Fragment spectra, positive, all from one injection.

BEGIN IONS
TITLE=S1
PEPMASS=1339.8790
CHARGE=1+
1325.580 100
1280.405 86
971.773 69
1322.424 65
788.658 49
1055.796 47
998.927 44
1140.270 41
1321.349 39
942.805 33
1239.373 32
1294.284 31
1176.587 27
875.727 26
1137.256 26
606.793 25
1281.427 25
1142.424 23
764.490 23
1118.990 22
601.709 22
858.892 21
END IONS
Ion formula probably C68H127N2O23+. Another ion of the same compound would help confirm this. Much of the strong signal is not assigned to this ion. It comes off at 3678 s.

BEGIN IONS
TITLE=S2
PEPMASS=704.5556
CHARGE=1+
313.273 100 C19H37O3+
184.073 31 C5H15NO4P+
392.292 15 C20H43NO4P+
294.315 8 C20H40N+
257.247 5 C16H33O2+
341.305 4 C21H41O3+
95.086 3
185.077 3
239.237 3
109.101 2
END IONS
Lipid PE O-34:1 (C39H78NO7P, [M+H]+); chains and positions are not fixed. A better scan would help confirm this. It comes off at 3680 s.

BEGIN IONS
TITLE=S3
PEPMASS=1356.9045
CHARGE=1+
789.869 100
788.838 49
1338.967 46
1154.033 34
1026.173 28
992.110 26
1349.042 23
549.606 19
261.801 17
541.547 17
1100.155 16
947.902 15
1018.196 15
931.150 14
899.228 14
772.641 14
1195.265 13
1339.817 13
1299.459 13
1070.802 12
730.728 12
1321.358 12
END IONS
Ion formula probably C68H130N3O23+. Another ion of the same compound would help confirm this. Much of the strong signal is not assigned to this ion. It comes off at 3685 s.

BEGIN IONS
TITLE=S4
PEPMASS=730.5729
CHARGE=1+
392.352 100 C25H46NO2+
339.378 23
712.725 13
393.092 5
364.368 4
589.680 2
END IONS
Ion formula probably C41H81NO7P+. It comes off at 3687 s.

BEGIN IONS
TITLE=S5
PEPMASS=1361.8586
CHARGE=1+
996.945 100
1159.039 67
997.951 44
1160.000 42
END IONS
Tentatively CCCCCCCCCCCCCC=CC(O)C(COC1OC(CO)C(OC2OC(CO)C(OC3OC(CO)C(O)C(O)C3NC(C)=O)C(OC3OC(CO)C(O)C(O)C3O)C2O)C(O)C1O)NC(=O)CCCCCCCCCCCCCCCCCCCCCCC or a related isomer (C68H126N2O23, [M+Na]+). A better scan would help confirm this. It comes off at 3689 s.

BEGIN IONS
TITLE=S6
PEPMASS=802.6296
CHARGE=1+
759.617 100
184.032 99
661.636 12
679.659 9 C44H87O4+ (loss of CH2NO4P)
414.372 9 C28H48NO+
784.705 8
184.935 6
509.413 5 C31H58O3P+
760.304 4
491.308 3
END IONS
Ion formula probably C45H89NO8P+. It comes off at 3692 s.

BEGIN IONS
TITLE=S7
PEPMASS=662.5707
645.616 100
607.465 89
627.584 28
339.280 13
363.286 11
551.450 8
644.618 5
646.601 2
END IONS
Ion formula probably C41H76NO5+. Much of the strong signal is not assigned to this ion. It comes off at 3692 s.

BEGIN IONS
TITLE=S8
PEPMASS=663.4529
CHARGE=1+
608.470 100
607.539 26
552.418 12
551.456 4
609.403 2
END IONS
The ion is C42H64O4P+. A better scan would help confirm this. Much of the strong signal is not assigned to this ion. It comes off at 3695 s.

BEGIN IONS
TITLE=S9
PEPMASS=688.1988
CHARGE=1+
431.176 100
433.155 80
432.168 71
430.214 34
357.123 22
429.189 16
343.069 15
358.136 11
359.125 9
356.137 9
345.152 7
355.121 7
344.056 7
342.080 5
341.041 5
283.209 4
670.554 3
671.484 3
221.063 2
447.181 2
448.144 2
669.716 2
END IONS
Tentative formulas, best first: C36H34NO13+ (score 0.11, explains 91%). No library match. It comes off at 3696 s.

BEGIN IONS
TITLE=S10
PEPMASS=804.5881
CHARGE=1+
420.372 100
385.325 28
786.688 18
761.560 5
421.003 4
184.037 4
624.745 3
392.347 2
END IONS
The ion is C47H83NO7P+. A better scan would help confirm this. It comes off at 3697 s.

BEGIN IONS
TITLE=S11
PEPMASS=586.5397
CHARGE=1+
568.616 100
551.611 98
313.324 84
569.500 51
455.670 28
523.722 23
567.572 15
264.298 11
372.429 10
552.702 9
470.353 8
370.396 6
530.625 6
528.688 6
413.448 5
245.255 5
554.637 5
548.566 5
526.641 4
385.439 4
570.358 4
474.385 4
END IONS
Ion formula probably C35H72NO5+. A better scan would help confirm this. Much of the strong signal is not assigned to this ion. It comes off at 3699 s.

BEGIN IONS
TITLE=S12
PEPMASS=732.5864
393.362 100
392.398 86
184.064 33
394.343 31
713.723 30
340.354 23 C22H46NO+
714.720 21
339.357 18
341.333 7
591.656 6
END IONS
The ion is C41H83NO7P+. A better scan would help confirm this. It comes off at 3700 s.

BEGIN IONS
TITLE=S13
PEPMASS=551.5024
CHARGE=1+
95.086 100 C7H11+
109.101 65 C8H13+
123.117 32 C9H15+
439.203 29
495.265 28
97.101 27 C7H13+
383.140 18
551.503 17 C35H67O4+ (precursor)
239.237 12 C16H31O+
137.132 11 C10H17+
111.117 8 C8H15+
296.331 5
151.148 4 C11H19+
327.078 4
221.226 4
165.164 3
125.132 3
345.161 2
99.080 2
END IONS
The ion is C35H67O4+. It comes off at 3700 s.

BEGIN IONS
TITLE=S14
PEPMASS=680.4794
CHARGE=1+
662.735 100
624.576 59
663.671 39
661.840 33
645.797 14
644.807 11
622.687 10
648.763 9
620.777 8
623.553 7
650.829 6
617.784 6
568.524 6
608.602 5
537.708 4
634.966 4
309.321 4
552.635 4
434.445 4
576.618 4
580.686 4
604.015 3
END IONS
Ion formula probably C42H67NO4P+. Another ion of the same compound would help confirm this. It comes off at 3701 s.

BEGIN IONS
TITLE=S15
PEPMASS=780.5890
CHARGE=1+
392.349 100 C25H46NO2+
389.395 39
762.702 15
639.707 5
393.223 3
END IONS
Ion formula probably C45H83NO7P+. Class: Glycerophospholipids. It comes off at 3703 s.

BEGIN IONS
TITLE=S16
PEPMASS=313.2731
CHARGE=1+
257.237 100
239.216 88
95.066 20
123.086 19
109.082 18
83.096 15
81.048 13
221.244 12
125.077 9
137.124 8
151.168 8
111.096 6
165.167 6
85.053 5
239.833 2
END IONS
The ion is C19H37O3+. A better scan would help confirm this. Much of the strong signal is not assigned to this ion. It comes off at 3704 s.

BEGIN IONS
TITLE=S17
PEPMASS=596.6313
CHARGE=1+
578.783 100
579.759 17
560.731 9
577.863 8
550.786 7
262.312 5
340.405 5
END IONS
Ion formula probably C39H82NO2+. A better scan would help confirm this. It comes off at 3709 s.

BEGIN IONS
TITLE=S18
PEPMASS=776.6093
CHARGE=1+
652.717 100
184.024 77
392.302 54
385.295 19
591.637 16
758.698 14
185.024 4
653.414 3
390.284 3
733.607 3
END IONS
Ion formula probably C43H87NO8P+. A better scan would help confirm this. It comes off at 3710 s.

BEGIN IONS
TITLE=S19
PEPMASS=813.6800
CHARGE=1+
184.075 100 C12H10NO+
796.826 29
185.050 13
END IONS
Probably SM 42:2;O2, C47H93N2O6P, as [M+H]+. It comes off at 3713 s.

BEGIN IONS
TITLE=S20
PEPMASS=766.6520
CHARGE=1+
264.268 100 C18H34N+
282.279 12 C18H36NO+
252.268 12 C17H34N+
588.607 5 C40H78NO+ (loss of C6H10O6)
604.602 3
586.591 3
340.357 2
265.272 2
END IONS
Ion C46H88NO7+, likely [M+H-H2O]+ of C46H89NO8; structure open. A better scan would help confirm this. It comes off at 3717 s.

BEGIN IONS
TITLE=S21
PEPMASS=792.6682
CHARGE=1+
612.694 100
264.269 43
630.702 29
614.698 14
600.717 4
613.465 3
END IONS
Ion formula probably C48H90NO7+. Much of the strong signal is not assigned to this ion. It comes off at 3718 s.

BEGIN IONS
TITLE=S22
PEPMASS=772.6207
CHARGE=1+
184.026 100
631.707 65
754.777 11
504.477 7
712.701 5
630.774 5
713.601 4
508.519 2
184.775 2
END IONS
Ion formula probably C44H87NO7P+. A better scan would help confirm this. It comes off at 3719 s.

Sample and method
Organism or sample type: Homo sapiens
Instrument: LTQ Orbitrap Velos
Preparation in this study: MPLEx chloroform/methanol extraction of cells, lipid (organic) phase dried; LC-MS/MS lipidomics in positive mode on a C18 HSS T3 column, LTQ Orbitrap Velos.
Material: primary lung fibroblasts
Treatment: mock infection (control)
Method: lipidomics LC-MS/MS, HSST3 column, positive mode
Time: 24 h
Data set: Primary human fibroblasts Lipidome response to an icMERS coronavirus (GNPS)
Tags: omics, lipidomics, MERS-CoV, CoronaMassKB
